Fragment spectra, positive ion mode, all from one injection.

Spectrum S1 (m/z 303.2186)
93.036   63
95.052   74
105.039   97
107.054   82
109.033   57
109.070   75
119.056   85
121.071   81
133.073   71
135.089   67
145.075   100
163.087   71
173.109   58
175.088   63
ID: Unknown. RT 0.0 min.

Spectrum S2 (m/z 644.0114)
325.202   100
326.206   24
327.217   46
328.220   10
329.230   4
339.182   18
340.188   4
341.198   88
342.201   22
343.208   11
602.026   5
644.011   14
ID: Likely inorganic or metal-containing ion. This scan alone may not settle the call. RT 0.1 min.

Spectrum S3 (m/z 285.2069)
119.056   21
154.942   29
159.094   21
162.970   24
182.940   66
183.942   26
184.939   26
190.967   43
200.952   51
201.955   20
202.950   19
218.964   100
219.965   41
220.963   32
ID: Likely inorganic or metal-containing ion. RT 0.2 min.

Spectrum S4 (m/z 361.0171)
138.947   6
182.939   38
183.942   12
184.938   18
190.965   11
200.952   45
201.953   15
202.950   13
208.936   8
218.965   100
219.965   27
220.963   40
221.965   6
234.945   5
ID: Likely inorganic or metal-containing ion. RT 0.2 min.

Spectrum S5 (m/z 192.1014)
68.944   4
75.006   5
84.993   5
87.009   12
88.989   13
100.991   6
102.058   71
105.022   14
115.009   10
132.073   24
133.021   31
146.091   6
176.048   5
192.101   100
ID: Ion formula probably C11H14NO2+. Some main peaks are unassigned, so the spectrum may be mixed. RT 0.2 min.

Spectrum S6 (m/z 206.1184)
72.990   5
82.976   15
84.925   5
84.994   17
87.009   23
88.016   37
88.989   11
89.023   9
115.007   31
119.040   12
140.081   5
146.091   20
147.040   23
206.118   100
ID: No annotation. RT 0.3 min.

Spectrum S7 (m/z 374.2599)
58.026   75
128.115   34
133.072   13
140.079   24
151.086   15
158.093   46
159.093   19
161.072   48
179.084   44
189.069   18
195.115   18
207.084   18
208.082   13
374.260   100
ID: Fragments with one fitting formula: 158.093 C6H12N3O2+. RT 0.4 min.

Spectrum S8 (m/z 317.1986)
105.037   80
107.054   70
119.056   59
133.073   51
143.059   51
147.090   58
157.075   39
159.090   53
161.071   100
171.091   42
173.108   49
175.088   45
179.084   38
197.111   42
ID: Fragments with one fitting formula: 171.091 C11H11N2+. RT 0.4 min.

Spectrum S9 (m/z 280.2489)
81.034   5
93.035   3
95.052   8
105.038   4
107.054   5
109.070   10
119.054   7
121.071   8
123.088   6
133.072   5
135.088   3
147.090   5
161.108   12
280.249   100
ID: Unassigned. RT 0.7 min.

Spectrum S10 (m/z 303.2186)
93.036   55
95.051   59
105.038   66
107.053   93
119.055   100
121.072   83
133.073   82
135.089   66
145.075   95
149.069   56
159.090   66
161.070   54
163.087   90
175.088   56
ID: Fragments with one fitting formula: 161.070 C9H9N2O+. RT 0.7 min.

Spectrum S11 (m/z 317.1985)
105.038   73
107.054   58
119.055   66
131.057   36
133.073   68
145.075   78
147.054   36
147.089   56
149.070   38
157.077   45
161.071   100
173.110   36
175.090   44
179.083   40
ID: Fragments with one fitting formula: 157.077 C10H9N2+. RT 1.1 min.

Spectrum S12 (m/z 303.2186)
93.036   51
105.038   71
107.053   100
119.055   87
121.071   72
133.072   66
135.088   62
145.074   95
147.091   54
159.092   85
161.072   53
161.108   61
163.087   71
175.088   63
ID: Fragments with one fitting formula: 161.108 C10H13N2+, 159.092 C10H11N2+. Often a marker: 159.092 (tryptophan immonium); isomers are possible. RT 1.3 min.

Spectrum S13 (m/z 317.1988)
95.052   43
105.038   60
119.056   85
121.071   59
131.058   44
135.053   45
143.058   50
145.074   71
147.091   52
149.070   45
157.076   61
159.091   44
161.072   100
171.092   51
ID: Fragments with one fitting formula: 171.092 C11H11N2+, 159.091 C10H11N2+, 157.076 C10H9N2+. Often a marker: 159.091 (tryptophan immonium); isomers are possible. RT 1.7 min.

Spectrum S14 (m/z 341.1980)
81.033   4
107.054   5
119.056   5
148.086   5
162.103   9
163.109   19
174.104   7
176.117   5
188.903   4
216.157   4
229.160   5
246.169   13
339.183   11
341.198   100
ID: Fragments with one fitting formula: 162.103 C9H12N3+, 148.086 C8H10N3+. RT 1.9 min.

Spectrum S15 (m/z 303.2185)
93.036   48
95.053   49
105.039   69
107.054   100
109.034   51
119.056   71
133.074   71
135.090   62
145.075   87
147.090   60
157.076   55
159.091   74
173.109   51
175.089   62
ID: Fragments with one fitting formula: 159.091 C10H11N2+, 157.076 C10H9N2+. Often a marker: 159.091 (tryptophan immonium); isomers are possible. RT 2.0 min.

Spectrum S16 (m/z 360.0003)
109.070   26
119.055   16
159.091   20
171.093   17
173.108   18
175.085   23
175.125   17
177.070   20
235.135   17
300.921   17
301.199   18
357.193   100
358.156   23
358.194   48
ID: Fragments with one fitting formula: 159.091 C10H11N2+. Often a marker: 159.091 (tryptophan immonium); isomers are possible. RT 2.0 min.

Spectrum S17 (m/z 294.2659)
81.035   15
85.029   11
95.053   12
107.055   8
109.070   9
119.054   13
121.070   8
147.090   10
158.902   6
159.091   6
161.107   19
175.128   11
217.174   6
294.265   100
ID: Fragments with one fitting formula: 85.029 C4H5O2+. RT 2.3 min.

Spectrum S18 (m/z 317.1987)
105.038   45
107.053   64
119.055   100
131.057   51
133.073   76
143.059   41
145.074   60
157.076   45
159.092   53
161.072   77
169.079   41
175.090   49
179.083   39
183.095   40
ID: Fragments with one fitting formula: 157.076 C10H9N2+. RT 2.4 min.

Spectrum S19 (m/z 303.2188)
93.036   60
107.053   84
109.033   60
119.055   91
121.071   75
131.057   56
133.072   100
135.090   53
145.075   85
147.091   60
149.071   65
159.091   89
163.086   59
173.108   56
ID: Fragments with one fitting formula: 159.091 C10H11N2+. Often a marker: 159.091 (tryptophan immonium); isomers are possible. RT 2.6 min.

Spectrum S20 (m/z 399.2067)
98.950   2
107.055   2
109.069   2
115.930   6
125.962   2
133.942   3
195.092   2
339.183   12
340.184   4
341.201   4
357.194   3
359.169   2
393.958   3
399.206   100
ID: Losses from the precursor: C2H2O to 357.194. RT 2.8 min.

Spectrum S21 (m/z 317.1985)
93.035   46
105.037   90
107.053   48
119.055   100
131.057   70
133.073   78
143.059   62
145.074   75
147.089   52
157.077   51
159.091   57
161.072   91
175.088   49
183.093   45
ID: Fragments with one fitting formula: 159.091 C10H11N2+. Often a marker: 159.091 (tryptophan immonium); isomers are possible. RT 3.0 min.

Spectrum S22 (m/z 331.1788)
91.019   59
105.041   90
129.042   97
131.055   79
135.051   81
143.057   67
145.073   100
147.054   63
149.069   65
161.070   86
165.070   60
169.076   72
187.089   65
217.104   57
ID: Tentatively Indecainide, CC(C)NCCCC1(C(N)=O)c2ccccc2-c2ccccc21 (C20H24N2O, [M+Na]+). RT 3.0 min.

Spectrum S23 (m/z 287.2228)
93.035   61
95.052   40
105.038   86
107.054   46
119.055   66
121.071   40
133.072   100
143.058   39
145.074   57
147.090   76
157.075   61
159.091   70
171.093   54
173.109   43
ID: Fragments with one fitting formula: 159.091 C10H11N2+, 157.075 C10H9N2+. Often a marker: 159.091 (tryptophan immonium); isomers are possible. RT 3.2 min.

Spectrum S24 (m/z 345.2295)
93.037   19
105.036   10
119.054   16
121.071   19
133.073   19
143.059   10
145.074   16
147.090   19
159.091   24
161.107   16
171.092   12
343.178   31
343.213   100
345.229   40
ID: Fragments with one fitting formula: 171.092 C11H11N2+, 161.107 C10H13N2+. RT 3.4 min.

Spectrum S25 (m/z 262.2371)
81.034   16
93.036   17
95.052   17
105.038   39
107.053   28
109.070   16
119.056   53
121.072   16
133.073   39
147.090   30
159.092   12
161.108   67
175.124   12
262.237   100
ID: Unassigned. RT 3.4 min.

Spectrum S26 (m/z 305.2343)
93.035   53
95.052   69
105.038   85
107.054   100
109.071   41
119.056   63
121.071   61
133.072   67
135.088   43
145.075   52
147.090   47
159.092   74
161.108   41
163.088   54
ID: Fragments with one fitting formula: 161.108 C10H13N2+, 159.092 C10H11N2+. Often a marker: 159.092 (tryptophan immonium); isomers are possible. RT 3.4 min.

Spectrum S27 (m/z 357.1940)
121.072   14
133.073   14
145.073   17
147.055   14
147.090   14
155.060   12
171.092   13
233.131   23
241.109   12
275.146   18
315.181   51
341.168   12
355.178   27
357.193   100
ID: Fragments with one fitting formula: 171.092 C11H11N2+. RT 3.6 min.

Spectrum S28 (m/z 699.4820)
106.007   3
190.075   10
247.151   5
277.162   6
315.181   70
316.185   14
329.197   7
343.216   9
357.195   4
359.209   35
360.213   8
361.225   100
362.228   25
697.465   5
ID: No annotation. RT 3.6 min.

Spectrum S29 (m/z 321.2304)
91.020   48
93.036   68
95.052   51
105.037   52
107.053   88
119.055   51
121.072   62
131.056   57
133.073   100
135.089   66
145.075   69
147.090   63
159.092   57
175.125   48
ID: Fragments with one fitting formula: 159.092 C10H11N2+. Often a marker: 159.092 (tryptophan immonium); isomers are possible. RT 3.6 min.

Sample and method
Organism or sample type: Sarcophyton glaucum
Acquired on: maXis
Preparation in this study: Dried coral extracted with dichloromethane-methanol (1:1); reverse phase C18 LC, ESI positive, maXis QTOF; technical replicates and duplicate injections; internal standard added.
Extract: dichloromethane-methanol (1:1)
Material: soft coral crude extract
Method: C18 reverse phase, ESI positive, maXis
Setting: Neco Channel
Latitude and longitude as deposited: 7.21 N, 134.38 E
Strain: S. glaucum clade F
Data set: Sarcophyton coral samples from Palau
Tags: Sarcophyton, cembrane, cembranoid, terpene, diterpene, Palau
